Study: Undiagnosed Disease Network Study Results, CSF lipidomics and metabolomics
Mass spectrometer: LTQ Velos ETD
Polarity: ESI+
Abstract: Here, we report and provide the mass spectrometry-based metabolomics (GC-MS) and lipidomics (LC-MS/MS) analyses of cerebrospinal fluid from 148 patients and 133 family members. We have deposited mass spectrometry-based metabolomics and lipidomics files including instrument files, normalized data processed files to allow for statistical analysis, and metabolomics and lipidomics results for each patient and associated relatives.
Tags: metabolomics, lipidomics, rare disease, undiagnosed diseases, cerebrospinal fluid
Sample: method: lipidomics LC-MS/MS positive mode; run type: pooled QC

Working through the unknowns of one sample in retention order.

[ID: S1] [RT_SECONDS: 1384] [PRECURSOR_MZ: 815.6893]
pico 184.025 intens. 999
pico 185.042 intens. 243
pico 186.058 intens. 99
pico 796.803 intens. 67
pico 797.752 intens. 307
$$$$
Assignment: Tentative composition C47H94N2O6P+. What was isolated is the M+2 isotope of that ion.

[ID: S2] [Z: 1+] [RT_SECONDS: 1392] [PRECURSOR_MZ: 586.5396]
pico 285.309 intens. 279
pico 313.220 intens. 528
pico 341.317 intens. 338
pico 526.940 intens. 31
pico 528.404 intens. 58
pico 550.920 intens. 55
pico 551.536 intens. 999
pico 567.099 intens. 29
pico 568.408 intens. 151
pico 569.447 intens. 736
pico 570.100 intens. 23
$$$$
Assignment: Tentative composition C35H72NO5+. Some main peaks are unassigned, so the spectrum may be mixed.

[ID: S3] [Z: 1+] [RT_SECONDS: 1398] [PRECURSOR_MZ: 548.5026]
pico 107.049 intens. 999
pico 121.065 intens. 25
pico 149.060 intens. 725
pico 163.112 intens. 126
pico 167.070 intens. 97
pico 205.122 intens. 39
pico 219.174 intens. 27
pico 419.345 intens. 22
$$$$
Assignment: Likely Irganox 1076, CCCCCCCCCCCCCCCCCCOC(=O)CCc1cc(C(C)(C)C)c(O)c(C(C)(C)C)c1 or a close isomer (C35H62O3, [M+NH4]+). Likely class: Fatty Acyls. Estimated probability 0.82.
Peaks: 107.049 C7H7O+; 149.060 C9H9O2+; 163.112 C11H15O+; 167.070 C9H11O3+
Candidates for C35H62O3 [M+NH4]+, with the chance of each: Irganox 1076, CCCCCCCCCCCCCCCCCCOC(=O)CCc1cc(C(C)(C)C)c(O)c(C(C)(C)C)c1, p=82%; something else, p=18%

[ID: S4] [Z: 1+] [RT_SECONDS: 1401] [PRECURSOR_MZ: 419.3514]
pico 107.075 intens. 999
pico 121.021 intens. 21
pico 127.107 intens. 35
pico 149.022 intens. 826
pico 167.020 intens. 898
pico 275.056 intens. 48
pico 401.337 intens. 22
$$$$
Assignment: Tentative composition C27H47O3+. This scan alone may not settle the call. Some main peaks are unassigned, so the spectrum may be mixed.

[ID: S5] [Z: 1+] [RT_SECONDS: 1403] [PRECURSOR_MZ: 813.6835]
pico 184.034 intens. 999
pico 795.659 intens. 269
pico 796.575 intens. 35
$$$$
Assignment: Tentative composition C47H94N2O6P+. This scan alone may not settle the call. Some main peaks are unassigned, so the spectrum may be mixed.

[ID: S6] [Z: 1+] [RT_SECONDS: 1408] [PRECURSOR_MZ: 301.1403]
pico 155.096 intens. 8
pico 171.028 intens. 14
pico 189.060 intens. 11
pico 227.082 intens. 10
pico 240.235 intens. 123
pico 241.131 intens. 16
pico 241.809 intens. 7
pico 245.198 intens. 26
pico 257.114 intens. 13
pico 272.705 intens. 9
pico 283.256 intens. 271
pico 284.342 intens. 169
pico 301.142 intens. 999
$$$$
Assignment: Ion formula C16H22NaO4+; adduct and structure open. Another ion of the same compound would help confirm this.

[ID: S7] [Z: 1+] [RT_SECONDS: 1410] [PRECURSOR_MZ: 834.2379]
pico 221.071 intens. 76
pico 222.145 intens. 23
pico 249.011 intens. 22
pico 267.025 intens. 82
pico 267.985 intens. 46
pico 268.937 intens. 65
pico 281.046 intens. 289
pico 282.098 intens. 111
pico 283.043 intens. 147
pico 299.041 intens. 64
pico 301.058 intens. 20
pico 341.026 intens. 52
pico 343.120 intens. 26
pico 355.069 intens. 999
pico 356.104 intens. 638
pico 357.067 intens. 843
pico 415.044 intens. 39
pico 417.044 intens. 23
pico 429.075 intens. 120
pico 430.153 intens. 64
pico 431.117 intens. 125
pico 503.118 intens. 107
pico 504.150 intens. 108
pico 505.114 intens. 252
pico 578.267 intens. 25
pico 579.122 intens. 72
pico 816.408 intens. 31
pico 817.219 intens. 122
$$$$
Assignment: Likely siloxane background ion. This scan alone may not settle the call. Estimated probability 0.93.

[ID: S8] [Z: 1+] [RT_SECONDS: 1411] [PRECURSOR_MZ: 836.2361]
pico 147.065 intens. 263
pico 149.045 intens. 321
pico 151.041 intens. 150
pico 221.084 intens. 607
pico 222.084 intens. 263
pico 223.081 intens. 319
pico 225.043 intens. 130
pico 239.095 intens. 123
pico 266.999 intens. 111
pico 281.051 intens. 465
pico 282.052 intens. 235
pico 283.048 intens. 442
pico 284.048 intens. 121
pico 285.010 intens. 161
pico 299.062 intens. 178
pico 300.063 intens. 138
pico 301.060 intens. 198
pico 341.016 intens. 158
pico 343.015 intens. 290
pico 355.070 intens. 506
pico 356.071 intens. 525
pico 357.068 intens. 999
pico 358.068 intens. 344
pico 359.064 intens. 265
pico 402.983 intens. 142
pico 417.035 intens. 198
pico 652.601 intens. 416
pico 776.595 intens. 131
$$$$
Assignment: Fragments with one fitting formula: 149.045 C5H9O5+, 147.065 C6H11O4+. No formula scored well. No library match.

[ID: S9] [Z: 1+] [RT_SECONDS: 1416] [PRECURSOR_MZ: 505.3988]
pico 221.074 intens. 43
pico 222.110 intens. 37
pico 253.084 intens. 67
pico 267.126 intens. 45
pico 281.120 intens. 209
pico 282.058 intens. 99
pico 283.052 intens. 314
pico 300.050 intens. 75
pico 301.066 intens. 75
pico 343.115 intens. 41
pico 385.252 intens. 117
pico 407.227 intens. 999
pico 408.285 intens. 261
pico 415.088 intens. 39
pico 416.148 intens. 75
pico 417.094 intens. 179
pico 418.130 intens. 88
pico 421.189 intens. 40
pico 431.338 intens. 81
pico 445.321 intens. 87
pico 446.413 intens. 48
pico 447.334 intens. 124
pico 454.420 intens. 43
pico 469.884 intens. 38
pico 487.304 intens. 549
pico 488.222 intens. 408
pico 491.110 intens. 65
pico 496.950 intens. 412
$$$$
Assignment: Tentative composition C30H53N2O4+. This scan alone may not settle the call. Some main peaks are unassigned, so the spectrum may be mixed.

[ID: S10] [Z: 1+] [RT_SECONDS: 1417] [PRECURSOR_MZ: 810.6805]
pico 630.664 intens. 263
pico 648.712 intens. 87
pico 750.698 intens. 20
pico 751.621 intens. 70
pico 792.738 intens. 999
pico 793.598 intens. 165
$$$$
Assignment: Tentative composition C48H92NO8+. This scan alone may not settle the call. Some main peaks are unassigned, so the spectrum may be mixed.

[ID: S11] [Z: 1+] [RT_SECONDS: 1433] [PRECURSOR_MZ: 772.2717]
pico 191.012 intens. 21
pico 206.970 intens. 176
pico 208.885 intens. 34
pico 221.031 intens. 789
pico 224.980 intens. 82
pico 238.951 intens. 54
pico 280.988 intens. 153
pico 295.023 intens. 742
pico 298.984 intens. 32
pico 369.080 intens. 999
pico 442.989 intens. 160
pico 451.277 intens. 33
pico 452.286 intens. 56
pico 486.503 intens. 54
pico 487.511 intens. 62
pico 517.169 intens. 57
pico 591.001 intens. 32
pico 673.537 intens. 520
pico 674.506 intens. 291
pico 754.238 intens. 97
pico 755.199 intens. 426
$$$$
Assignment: Likely siloxane background ion. This scan alone may not settle the call. Estimated probability 0.93.

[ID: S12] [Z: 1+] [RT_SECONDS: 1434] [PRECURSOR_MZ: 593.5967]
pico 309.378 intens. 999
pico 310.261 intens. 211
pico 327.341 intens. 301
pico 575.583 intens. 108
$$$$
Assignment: Tentative composition C38H77N2O2+. This scan alone may not settle the call. Some main peaks are unassigned, so the spectrum may be mixed.

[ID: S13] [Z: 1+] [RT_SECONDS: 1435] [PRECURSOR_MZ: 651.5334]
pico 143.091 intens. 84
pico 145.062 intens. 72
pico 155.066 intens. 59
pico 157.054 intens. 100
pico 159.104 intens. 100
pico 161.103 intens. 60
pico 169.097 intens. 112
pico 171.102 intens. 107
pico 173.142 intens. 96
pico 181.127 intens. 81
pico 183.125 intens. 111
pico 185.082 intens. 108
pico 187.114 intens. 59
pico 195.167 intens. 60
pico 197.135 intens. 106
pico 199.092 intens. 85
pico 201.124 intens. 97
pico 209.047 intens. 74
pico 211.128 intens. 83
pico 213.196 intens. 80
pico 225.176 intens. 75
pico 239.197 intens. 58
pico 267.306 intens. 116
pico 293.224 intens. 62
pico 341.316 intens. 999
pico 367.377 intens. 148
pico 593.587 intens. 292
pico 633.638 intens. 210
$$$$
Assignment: Ion formula C43H71O4+; adduct and structure open. This scan alone may not settle the call. Some main peaks are unassigned, so the spectrum may be mixed.

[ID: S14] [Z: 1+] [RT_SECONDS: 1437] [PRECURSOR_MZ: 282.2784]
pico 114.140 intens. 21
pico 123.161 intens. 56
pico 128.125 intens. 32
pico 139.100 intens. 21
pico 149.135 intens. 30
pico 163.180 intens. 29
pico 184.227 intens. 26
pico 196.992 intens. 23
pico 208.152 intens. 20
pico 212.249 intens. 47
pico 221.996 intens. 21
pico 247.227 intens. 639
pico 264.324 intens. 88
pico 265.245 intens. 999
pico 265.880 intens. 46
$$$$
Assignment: Tentative composition C18H36NO+.

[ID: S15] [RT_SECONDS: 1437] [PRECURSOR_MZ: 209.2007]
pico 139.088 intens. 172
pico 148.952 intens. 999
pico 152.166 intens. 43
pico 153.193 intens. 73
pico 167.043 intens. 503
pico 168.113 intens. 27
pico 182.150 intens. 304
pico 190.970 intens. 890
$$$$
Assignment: Ion formula C13H25N2+; adduct and structure open. This scan alone may not settle the call. Some main peaks are unassigned, so the spectrum may be mixed.
